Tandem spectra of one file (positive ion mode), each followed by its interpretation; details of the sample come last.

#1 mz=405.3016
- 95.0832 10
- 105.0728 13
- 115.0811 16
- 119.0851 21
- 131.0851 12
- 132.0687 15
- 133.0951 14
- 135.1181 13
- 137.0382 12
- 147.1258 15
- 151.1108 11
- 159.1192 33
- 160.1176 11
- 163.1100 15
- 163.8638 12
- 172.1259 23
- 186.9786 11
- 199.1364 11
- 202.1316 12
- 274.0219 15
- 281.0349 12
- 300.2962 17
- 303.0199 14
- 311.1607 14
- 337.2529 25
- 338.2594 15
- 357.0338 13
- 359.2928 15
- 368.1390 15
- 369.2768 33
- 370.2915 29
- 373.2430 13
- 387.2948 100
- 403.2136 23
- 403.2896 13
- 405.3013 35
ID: Best ion formula, uncertain: C25H41O4+. Some main peaks are unassigned, so the spectrum may be mixed. tR 439 s.

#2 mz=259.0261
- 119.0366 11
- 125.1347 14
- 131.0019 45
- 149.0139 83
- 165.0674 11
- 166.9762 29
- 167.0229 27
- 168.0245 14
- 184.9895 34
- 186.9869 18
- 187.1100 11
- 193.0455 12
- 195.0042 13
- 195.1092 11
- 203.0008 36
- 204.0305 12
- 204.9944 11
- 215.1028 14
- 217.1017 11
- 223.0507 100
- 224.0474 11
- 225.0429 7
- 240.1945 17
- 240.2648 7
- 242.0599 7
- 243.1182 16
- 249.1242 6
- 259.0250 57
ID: Likely metal adduct ion. Estimated probability 0.63. tR 445 s.

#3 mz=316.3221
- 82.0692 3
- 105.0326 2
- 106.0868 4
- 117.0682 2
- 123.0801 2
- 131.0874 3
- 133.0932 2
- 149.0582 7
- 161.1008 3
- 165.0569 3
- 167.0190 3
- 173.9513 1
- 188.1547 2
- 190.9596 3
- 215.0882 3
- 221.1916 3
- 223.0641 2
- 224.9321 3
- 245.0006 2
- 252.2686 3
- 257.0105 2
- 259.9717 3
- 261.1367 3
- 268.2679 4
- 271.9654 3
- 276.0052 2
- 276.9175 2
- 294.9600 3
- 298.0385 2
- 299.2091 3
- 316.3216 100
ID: Best ion formula, uncertain: C19H42NO2+. tR 447 s.

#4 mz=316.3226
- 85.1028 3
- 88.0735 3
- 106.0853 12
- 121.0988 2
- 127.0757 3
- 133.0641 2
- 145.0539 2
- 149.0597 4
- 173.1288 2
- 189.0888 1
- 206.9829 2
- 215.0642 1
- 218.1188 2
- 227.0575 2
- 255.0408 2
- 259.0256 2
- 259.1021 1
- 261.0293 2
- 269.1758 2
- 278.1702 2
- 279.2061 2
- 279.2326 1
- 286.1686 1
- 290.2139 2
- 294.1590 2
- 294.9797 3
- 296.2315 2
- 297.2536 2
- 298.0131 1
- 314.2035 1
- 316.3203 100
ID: Best ion formula, uncertain: C19H42NO2+. A better scan would help confirm this. tR 448 s.

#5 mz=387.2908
- 115.0772 4
- 119.0849 4
- 133.1012 3
- 135.1207 2
- 145.1021 3
- 147.1175 4 <C11H15+>
- 157.1019 3
- 159.1169 5 <C12H15+>
- 161.1333 3
- 171.1190 3
- 173.1327 3
- 183.1180 3
- 185.1322 5 <C14H17+>
- 199.1497 6
- 203.1424 3
- 211.1486 2
- 212.1528 2
- 213.1681 5
- 214.1653 3
- 227.1422 5
- 227.1792 6 <C17H23+>
- 229.1597 2
- 239.1783 6
- 241.1964 5 <C18H25+>
- 254.2044 3
- 287.1987 3
- 295.2411 3
- 319.2445 6
- 337.2510 12
- 338.2610 5
- 369.2016 4
- 369.2788 100 <C25H37O2+ loss of H2O>
- 370.2839 19
- 371.2829 3
- 385.2436 2
- 387.2903 56 <precursor>
ID: [M+H-2H2O]+ of C25H42O5; probably Cholic Acid, Methyl Ester, COC(=O)CCC(C)C1CCC2C3C(O)CC4CC(O)CCC4(C)C3CC(O)C12C or a near isomer. Estimated probability 0.81. tR 449 s.
Chance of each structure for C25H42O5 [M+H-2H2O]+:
- Cholic Acid, Methyl Ester, COC(=O)CCC(C)C1CCC2C3C(O)CC4CC(O)CCC4(C)C3CC(O)C12C 15%
- something else 85%

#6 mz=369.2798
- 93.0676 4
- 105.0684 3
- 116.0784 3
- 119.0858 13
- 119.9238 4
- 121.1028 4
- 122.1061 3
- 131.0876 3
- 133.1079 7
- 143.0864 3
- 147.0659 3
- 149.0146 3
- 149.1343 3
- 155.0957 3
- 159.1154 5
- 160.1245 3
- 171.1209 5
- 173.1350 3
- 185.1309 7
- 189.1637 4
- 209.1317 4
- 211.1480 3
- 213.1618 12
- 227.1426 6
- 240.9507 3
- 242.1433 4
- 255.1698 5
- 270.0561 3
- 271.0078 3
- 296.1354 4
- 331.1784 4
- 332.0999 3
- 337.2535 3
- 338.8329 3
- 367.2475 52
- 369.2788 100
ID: Best ion formula, uncertain: C25H37O2+. tR 449 s.

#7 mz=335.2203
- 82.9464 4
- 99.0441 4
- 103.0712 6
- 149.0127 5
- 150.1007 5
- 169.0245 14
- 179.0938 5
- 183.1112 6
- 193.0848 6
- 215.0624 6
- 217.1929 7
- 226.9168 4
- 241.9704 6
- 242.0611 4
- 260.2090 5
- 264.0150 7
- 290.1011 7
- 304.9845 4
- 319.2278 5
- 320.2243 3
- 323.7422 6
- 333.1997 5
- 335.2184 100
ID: Best ion formula, uncertain: C18H32NaO4+. This ion alone may not settle the call. tR 450 s.

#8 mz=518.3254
- 86.0958 3
- 125.0005 4
- 184.0743 100 <C5H15NO4P+>
- 185.0769 5
- 480.2932 3
- 518.3257 44 <precursor>
ID: C26H49NO7P+; most likely C26H48NO7P as [M+H]+. No structure assigned. A better scan would help confirm this. Estimated probability 0.76. tR 453 s.

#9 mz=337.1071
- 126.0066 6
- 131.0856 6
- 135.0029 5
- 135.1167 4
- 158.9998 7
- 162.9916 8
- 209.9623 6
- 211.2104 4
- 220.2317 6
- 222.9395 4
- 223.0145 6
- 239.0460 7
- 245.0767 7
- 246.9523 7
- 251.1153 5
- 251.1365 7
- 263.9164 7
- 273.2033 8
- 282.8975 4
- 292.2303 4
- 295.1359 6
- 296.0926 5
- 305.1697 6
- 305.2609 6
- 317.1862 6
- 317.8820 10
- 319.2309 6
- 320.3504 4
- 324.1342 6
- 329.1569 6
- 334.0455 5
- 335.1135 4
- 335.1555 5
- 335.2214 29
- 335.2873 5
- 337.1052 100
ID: Small ions: 135.1167 C10H15+, 131.0856 C10H11+. tR 456 s.

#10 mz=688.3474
- 86.0964 5 <C5H12N+>
- 91.0587 8
- 93.0450 5
- 93.0682 5
- 95.0836 4
- 108.0866 4
- 109.1079 5
- 145.0976 7
- 169.0249 5
- 188.0927 15 <C8H14NO4+>
- 189.1327 6
- 206.1067 7
- 286.0708 18 <C15H12NO5+>
- 304.0807 27
- 340.1320 7
- 351.2530 6 <C21H35O4+>
- 365.1954 5 <C20H29O6+>
- 385.2748 100 <C25H37O3+>
- 386.1863 5
- 386.2805 29
- 461.3459 6 <C25H49O7+>
- 471.0688 4
- 495.2076 5
- 514.7682 5
- 520.9647 7
- 546.0894 6
- 589.1411 5
- 604.3118 10
- 628.2145 10
- 635.3423 7
- 636.1509 6
- 652.3246 18 <C33H51NO10P+ loss of 2 H2O>
- 670.3357 11 <C33H53NO11P+ loss of H2O>
- 671.3396 8
- 686.3339 7
- 688.3436 69 <precursor>
ID: Best ion formula, uncertain: C33H55NO12P+. Estimated probability 0.57. tR 461 s.
Chance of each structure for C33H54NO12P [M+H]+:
- CCC=CCC=CCC=CCC=CCC=CCC=CCCC(=O)OCC(O)COP(=O)(O)OCCNCC1(O)OCC(O)C(O)C1O 19%
- CCC=CCC=CCC=CCC=CCC=CCC=CCCC(=O)OC(CO)COP(=O)(O)OCCNCC1(O)OCC(O)C(O)C1O 14%
- something else 67%

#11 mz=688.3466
- 107.0678 4
- 120.0777 5
- 122.0605 26 <C7H8NO+>
- 131.0833 5
- 152.0701 22 <C8H10NO2+>
- 153.0656 4
- 170.0826 7
- 188.0922 44 <C8H14NO4+>
- 206.0777 5
- 206.1069 6
- 220.0337 15
- 228.0850 6
- 385.2279 5
- 385.2757 56 <C25H37O3+>
- 386.2114 4 <C19H33NO5P+>
- 386.2774 16
- 386.9431 5
- 439.0150 5
- 465.0291 4
- 476.8093 5
- 526.2837 5 <C30H40NO7+>
- 530.6817 5
- 586.0344 5
- 586.2985 12 <C25H49NO12P+>
- 587.2910 10
- 604.3067 55 <C32H47NO8P+ loss of CH8O4>
- 605.3189 9
- 606.3034 4 <C28H49NO11P+ loss of C5H6O>
- 616.2121 5
- 617.3297 6
- 634.3158 8 <C33H49NO9P+ loss of 3 H2O>
- 652.3361 27
- 670.3385 20 <C33H53NO11P+ loss of H2O>
- 671.3485 10
- 686.3218 9
- 688.3513 100 <precursor>
ID: [M+H]+ of C33H54NO12P; a weak lead is CCC=CCC=CCC=CCC=CCC=CCC=CCCC(=O)OC(CO)COP(=O)(O)OCCNCC1(O)OCC(O)C(O)C1O or something close to it. A better scan would help confirm this. Estimated probability 0.50. tR 466 s.
Chance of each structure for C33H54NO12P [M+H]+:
- CCC=CCC=CCC=CCC=CCC=CCC=CCCC(=O)OC(CO)COP(=O)(O)OCCNCC1(O)OCC(O)C(O)C1O 27%
- CCC=CCC=CCC=CCC=CCC=CCC=CCCC(=O)OCC(O)COP(=O)(O)OCCNCC1(O)OCC(O)C(O)C1O 24%
- something else 49%

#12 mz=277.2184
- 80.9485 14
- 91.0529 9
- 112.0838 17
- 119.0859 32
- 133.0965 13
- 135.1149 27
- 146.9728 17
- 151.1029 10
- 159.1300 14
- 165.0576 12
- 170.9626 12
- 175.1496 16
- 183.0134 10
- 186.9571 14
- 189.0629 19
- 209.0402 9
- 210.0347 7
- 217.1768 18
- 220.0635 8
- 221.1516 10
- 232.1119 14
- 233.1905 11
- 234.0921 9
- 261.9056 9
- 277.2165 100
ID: Best ion formula, uncertain: C18H29O2+. A better scan would help confirm this. tR 468 s.

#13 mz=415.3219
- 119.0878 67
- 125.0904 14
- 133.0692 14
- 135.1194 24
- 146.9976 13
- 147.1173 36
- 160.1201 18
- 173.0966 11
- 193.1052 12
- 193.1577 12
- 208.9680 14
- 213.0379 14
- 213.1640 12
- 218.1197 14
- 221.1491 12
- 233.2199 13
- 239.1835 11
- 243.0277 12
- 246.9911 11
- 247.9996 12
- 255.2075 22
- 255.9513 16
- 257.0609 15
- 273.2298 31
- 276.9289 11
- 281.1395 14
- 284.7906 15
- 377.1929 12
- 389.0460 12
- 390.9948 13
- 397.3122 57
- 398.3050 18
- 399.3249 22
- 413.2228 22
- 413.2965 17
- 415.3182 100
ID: Losses from the precursor: H2O to 397.3122. Small ions: 147.1173 C11H15+. tR 468 s.

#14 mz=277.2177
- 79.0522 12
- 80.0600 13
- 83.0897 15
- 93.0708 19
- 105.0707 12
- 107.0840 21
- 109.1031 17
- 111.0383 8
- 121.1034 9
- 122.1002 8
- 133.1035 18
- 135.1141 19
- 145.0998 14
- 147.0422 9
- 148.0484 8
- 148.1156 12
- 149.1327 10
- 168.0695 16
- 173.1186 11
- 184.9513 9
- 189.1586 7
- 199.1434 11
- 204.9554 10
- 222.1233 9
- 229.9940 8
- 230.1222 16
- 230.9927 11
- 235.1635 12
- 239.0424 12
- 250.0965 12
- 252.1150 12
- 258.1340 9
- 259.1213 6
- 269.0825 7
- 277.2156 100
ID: Best ion formula, uncertain: C18H29O2+. Some main peaks are unassigned, so the spectrum may be mixed. tR 470 s.

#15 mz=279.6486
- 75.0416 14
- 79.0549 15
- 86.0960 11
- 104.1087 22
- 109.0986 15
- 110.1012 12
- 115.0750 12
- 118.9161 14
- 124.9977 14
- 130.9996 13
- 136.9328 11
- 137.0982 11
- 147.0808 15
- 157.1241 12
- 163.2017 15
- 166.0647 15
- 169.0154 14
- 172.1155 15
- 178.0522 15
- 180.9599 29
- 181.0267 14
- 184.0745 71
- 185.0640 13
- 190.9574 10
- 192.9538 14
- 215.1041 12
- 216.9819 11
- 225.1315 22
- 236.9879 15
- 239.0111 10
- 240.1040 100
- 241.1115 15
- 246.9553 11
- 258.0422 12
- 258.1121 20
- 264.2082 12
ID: Small ions: 79.0549 C6H7+. tR 471 s.

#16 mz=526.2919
- 91.0519 3
- 94.0140 2
- 105.0708 2
- 119.0844 3
- 124.0144 3
- 125.0011 2
- 131.0880 4
- 152.0505 2
- 161.0966 2
- 166.0938 2
- 184.0733 11 <C5H15NO4P+>
- 184.2369 2
- 185.0777 11
- 186.0390 2
- 186.0789 10
- 216.0631 4 <C5H15NO6P+>
- 338.2569 2
- 354.2740 3
- 364.1399 3
- 385.2744 100 <C25H37O3+>
- 386.2778 19
- 387.2947 5
- 508.2747 3
- 522.3474 3
- 523.3500 14
- 524.2740 2
- 524.3244 3
- 524.3567 4
- 526.2872 19
ID: The ion is C27H45NO7P+. Class: Glycerophospholipids. A better scan would help confirm this. Estimated probability 0.94. tR 471 s.

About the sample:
Sample origin: Mus musculus
MS platform: Bruker impact HD (Q-TOF)
Preparation in this study: Tissue and biofluid extracts analysed by LC-MS/MS on a Bruker impact HD Q-TOF.
Run details: time: embryonic day 17.5; material: maternal liver; treatment: saline (vehicle control)
Dataset: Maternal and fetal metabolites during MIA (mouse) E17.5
